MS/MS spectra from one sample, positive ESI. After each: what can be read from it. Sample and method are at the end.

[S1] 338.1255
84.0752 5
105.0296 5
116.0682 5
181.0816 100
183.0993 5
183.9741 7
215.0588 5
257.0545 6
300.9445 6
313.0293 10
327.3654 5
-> No confident match or formula. RT = 1.8 min

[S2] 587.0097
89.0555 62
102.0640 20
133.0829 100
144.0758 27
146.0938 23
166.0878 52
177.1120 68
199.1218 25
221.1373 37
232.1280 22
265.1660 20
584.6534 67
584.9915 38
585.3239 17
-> Fragments with one fitting formula: 102.0640 C3H8N3O+. RT = 3.2 min

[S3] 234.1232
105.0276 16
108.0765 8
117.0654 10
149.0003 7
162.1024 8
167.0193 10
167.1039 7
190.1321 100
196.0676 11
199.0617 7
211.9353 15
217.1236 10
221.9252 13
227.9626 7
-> Losses from the precursor: CO2 to 190.1321. Candidate ion formulas, none certain: C12H16N3O2+ (score 0.20, explains 38%). RT = 1.7 min

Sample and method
Organism: Homo sapiens
Acquired on: maXis
Clinical group: healthy
Material: skin
Dataset: DrugMetabolism
Tags: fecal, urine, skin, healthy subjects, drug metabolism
